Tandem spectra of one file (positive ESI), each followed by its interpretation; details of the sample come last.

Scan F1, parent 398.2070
85.0766 999 C4H9N2+
268.0967 780 C16H14NO3+ (loss of C6H14N2O)
286.1072 354 C16H16NO4+ (loss of C6H12N2)
314.1385 84 C18H20NO4+ (loss of C4H8N2)
Annotation: Ion C22H28N3O4+, likely [M+H]+ of C22H27N3O4; structure open. tR 75 s.

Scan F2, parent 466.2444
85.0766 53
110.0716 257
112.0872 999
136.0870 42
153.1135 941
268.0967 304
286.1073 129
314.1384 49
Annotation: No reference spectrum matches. Formula: undetermined. tR 77 s.

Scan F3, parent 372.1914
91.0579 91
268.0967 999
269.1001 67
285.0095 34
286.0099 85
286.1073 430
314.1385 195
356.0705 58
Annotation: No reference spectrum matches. Tentative formulas, best first: C20H26N3O4+, score 0.42. tR 77 s.

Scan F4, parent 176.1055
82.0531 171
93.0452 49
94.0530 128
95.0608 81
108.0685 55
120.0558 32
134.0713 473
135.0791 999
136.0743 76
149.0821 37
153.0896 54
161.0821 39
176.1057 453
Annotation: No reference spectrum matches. Formula: undetermined. tR 78 s.

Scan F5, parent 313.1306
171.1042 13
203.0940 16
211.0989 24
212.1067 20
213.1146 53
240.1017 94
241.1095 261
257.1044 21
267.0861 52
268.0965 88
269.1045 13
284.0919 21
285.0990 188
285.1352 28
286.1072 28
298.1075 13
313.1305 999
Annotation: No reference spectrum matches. Tentative formulas, best first: C16H17N4O3+, score 0.17. Mass differences fit C2H4 to 285.0990. tR 80 s.

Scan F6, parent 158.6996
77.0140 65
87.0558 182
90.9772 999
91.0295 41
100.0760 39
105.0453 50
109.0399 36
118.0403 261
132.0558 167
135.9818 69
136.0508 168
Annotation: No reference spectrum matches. Formula: undetermined. tR 80 s.

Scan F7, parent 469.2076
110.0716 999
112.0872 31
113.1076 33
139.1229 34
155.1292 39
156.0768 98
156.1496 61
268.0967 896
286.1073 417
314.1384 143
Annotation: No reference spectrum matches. Tentative formulas, best first: C24H29N4O6+, score 0.32. tR 82 s.

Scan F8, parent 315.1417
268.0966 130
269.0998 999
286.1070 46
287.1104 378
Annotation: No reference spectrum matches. Tentative formulas, best first: C13H24NaO7+, score 0.26; C19H23O2S+, score 0.13. Mass differences fit C2H4 to 287.1104, C2H6O to 269.0998. tR 85 s.

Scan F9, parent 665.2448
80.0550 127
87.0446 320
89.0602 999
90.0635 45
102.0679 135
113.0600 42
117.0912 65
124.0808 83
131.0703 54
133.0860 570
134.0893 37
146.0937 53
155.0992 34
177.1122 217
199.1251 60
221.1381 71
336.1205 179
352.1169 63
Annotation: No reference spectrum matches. Formula: undetermined. tR 86 s.

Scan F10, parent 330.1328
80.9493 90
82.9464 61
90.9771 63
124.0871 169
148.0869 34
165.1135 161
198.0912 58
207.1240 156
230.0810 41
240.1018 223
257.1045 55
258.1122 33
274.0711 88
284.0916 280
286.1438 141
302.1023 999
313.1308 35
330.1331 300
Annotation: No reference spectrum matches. Formula: undetermined. Mass differences fit C2H4 to 302.1023, CO2 to 286.1438, C2H6O to 284.0916. tR 86 s.

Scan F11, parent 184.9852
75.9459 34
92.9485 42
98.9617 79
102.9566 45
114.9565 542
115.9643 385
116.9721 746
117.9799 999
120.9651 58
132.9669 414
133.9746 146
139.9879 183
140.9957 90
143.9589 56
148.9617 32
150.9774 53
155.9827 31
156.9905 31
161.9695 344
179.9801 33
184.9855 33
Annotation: Likely inorganic or metal-containing ion. tR 87 s.

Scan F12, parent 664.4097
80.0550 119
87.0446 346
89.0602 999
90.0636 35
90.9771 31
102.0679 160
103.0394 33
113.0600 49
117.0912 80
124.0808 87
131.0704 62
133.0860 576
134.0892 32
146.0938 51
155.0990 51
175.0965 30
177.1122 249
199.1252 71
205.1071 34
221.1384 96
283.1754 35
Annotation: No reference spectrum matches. Formula: undetermined. tR 87 s.

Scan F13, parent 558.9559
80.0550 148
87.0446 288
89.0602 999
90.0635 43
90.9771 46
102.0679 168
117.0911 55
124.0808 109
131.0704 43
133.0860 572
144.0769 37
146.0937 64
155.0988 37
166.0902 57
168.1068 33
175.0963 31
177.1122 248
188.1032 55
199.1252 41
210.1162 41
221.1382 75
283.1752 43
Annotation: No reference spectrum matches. Formula: undetermined. tR 88 s.

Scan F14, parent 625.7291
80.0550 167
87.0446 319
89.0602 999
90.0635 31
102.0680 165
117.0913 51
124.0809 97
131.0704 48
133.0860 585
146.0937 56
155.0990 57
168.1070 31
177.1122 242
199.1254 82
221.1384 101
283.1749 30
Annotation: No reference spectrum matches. Formula: undetermined. tR 89 s.

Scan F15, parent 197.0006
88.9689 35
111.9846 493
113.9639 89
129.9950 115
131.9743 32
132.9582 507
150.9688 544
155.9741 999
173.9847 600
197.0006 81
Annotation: Likely inorganic or metal-containing ion. tR 92 s.

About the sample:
Mass spectrometer: Q Exactive
Preparation in this study: PPL solid-phase extracts of seawater, native spray infusion with iron addition, Q Exactive mass spectrometer.
Method: native spray with iron addition, Q Exactive
Run type: pooled QC
Study: CCE 2017 Functional Metabolomics (Native Spray - Iron Addition)
Repository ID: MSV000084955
